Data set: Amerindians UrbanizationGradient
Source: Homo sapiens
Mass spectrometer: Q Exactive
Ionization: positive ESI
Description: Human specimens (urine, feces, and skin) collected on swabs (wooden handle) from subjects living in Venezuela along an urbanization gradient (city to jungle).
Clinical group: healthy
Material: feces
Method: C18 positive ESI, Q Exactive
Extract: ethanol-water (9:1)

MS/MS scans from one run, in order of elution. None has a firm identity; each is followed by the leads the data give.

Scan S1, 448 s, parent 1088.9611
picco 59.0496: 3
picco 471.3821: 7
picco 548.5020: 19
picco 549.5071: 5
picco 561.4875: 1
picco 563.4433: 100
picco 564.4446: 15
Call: Best ion formula, uncertain: C71H126NO6+. Some main peaks are unassigned, so the spectrum may be mixed.

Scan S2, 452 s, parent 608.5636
picco 57.0704: 19 C4H9+
picco 69.0702: 35 C5H9+
picco 71.0858: 18 C5H11+
picco 81.0700: 37 C6H9+
picco 83.0857: 41 C6H11+
picco 95.0855: 38 C7H11+
picco 97.1012: 38 C7H13+
picco 107.0854: 15 C8H11+
picco 109.1011: 24 C8H13+
picco 111.1168: 22 C8H15+
picco 121.1012: 43
picco 123.1169: 15 C9H15+
picco 135.1167: 41
picco 149.1325: 33 C11H17+
picco 163.1483: 23 C12H19+
picco 247.2418: 78 C18H31+
picco 265.2523: 86 C18H33O+
picco 311.2936: 100 C20H39O2+
Call: C38H74NO4+; most likely C38H70O4 as [M+NH4]+. No structure assigned. Estimated probability 0.99.
Candidates for C38H70O4 [M+NH4]+, with the chance of each: 21% Polyoxyethylene dioleate, CCCCCCCCC=CCCCCCCCC(=O)OCCOC(=O)CCCCCCCC=CCCCCCCCC | 17% 1-[(Z)-octadec-9-enoyl]oxyethyl (Z)-octadec-9-enoate, CCCCCCCCC=CCCCCCCCC(=O)OC(C)OC(=O)CCCCCCCC=CCCCCCCCC | 62% none of these

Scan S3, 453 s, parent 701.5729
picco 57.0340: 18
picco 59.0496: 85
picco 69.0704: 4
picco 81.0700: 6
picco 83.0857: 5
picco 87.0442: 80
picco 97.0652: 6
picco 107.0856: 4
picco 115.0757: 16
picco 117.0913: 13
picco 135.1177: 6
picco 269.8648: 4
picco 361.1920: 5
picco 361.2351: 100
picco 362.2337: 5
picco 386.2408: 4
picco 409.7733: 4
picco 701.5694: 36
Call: Formula candidates: C44H77O6+ 0.54. The first would be C44H76O6 as [M+H]+. Assuming C44H77O6+: main product ions: 361.2351 C22H33O4+, 117.0913 C6H13O2+, 115.0757 C6H11O2+, 107.0856 C8H11+, 97.0652 C6H9O+, 87.0442 C4H7O2+, 83.0857 C6H11+, 81.0700 C6H9+, 69.0704 C5H9+, 59.0496 C3H7O+, 57.0340 C3H5O+.

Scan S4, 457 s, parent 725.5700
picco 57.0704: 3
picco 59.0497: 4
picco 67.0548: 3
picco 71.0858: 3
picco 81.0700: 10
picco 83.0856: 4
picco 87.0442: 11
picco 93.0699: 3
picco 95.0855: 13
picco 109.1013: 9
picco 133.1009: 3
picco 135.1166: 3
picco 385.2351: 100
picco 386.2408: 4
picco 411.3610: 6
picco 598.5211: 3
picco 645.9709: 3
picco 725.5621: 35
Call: Low-mass fragments fit 109.1013 C8H13+, 95.0855 C7H11+, 87.0442 C4H7O2+, 81.0700 C6H9+. Formula candidates: C46H77O6+ 0.43.

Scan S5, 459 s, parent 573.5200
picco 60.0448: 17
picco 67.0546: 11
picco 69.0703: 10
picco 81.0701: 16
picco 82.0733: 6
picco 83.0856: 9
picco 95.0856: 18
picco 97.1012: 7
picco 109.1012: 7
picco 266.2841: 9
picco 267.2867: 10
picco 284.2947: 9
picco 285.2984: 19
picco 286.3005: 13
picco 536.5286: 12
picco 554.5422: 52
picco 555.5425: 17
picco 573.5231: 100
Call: Best ion formula, uncertain: C36H70NaO3+. This ion alone may not settle the call.

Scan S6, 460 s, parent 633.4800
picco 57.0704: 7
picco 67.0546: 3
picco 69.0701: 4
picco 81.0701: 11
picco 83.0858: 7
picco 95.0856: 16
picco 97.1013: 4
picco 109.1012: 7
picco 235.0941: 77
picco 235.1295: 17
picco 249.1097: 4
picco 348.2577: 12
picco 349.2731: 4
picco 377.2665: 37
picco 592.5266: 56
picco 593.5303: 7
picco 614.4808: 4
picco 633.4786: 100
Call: Low-mass fragments fit 109.1012 C8H13+, 97.1013 C7H13+, 95.0856 C7H11+, 83.0858 C6H11+, 81.0701 C6H9+, 57.0704 C4H9+.

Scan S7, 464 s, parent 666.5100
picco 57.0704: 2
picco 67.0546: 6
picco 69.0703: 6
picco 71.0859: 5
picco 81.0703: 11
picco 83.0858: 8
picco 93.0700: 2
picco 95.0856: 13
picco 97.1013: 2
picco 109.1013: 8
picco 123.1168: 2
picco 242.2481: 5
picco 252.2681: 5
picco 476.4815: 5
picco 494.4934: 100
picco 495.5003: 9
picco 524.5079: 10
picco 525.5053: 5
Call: Low-mass fragments fit 109.1013 C8H13+, 95.0856 C7H11+, 83.0858 C6H11+, 81.0703 C6H9+, 71.0859 C5H11+, 69.0703 C5H9+, 67.0546 C5H7+. Formula candidates: C42H68NO5+ 0.49; C35H73NO8P+ 0.15.

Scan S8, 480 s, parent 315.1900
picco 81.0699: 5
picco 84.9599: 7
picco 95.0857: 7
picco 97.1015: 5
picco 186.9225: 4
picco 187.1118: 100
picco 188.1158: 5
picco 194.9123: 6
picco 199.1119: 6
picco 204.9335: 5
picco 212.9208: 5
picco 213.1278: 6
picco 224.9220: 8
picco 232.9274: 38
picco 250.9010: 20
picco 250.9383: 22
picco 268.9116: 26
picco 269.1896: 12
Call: Low-mass fragments fit 97.1015 C7H13+, 95.0857 C7H11+, 81.0699 C6H9+.

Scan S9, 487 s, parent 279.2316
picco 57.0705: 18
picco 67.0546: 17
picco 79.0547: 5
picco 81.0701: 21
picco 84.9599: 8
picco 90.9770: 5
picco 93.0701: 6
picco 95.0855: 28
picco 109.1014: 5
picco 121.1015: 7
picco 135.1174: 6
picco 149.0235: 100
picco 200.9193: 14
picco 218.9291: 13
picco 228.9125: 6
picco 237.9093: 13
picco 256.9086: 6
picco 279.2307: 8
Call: The ion is C18H31O2+.

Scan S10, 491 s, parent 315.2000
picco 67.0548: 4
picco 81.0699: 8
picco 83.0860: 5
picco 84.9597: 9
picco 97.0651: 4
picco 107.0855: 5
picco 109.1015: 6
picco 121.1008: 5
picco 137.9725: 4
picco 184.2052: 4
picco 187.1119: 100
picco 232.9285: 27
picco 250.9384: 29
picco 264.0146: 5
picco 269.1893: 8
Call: Low-mass fragments fit 109.1015 C8H13+, 107.0855 C8H11+, 83.0860 C6H11+, 81.0699 C6H9+.

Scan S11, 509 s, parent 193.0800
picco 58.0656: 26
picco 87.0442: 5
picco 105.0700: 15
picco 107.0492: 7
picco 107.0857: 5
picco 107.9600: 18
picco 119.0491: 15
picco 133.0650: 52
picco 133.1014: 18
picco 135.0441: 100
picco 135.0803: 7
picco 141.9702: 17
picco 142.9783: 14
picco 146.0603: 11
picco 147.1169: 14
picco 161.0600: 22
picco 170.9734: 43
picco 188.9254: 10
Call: Low-mass fragments fit 107.0857 C8H11+, 105.0700 C8H9+.

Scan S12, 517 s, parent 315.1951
picco 57.0704: 28 C4H9+
picco 69.0703: 8 C5H9+
picco 71.0859: 19 C5H11+
picco 81.0700: 24 C6H9+
picco 83.0858: 7 C6H11+
picco 95.0856: 31 C7H11+
picco 97.1014: 8 C7H13+
picco 107.0857: 14 C8H11+
picco 109.1012: 28 C8H13+
picco 121.1013: 18
picco 123.1170: 8 C9H15+
picco 131.0857: 12 C10H11+
picco 135.1168: 22
picco 149.1326: 15 C11H17+
picco 187.1119: 100 C13H15O+
picco 199.1119: 8 C14H15O+
picco 286.2819: 29
picco 315.1955: 64 C20H27O3+ precursor
Call: C20H27O3+; most likely C20H26O3 as [M+H]+. No structure assigned. Estimated probability 0.82.
Candidates for C20H26O3 [M+H]+, with the chance of each: 28% CC(C)c1ccc2c(c1)C(=O)CC1C(C)(C(=O)O)CCCC21C | 16% CC(C)c1ccc2c(c1)C(=O)CC1C(C)(OC=O)CCCC21C | 9% C=C(CO)c1ccc2c(c1)CCC1C(C)(C(=O)O)CCCC21C | 8% C=CCOc1ccc2c(c1)C1(C)CCCC(C)(C(=O)O)C1CC2 | 39% none of these

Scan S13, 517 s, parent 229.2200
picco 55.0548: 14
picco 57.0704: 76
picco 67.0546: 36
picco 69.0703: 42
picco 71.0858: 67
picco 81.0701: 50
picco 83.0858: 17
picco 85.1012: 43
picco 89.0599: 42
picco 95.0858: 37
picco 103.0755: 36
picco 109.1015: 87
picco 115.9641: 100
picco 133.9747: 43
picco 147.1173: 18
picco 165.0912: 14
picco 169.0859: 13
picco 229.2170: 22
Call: No confident match or formula.

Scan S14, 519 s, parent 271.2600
picco 55.0548: 33 C4H7+
picco 57.0704: 100 C4H9+
picco 69.0702: 62 C5H9+
picco 71.0859: 67 C5H11+
picco 81.0700: 50 C6H9+
picco 83.0860: 49 C6H11+
picco 85.0650: 15 C5H9O+
picco 85.1013: 43 C6H13+
picco 93.0702: 26 C7H9+
picco 95.0856: 73 C7H11+
picco 97.1015: 32 C7H13+
picco 103.0754: 35 C5H11O2+
picco 109.1012: 37 C8H13+
picco 123.1165: 15 C9H15+
picco 159.1170: 31
picco 171.1168: 33
picco 173.1324: 16
picco 253.1947: 37
Call: Best ion formula, uncertain: C17H35O2+. Estimated probability 0.78.

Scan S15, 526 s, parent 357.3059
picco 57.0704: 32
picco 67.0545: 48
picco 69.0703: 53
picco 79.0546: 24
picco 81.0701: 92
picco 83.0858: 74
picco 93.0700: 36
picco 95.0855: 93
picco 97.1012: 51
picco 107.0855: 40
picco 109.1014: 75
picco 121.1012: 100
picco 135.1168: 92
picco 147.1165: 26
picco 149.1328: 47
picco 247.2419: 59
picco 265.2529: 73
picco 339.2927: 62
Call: Low-mass fragments fit 149.1328 C11H17+, 147.1165 C11H15+, 109.1014 C8H13+, 107.0855 C8H11+, 97.1012 C7H13+, 95.0855 C7H11+, 93.0700 C7H9+, 83.0858 C6H11+, 81.0701 C6H9+, 79.0546 C6H7+, 69.0703 C5H9+, 67.0545 C5H7+, 57.0704 C4H9+.
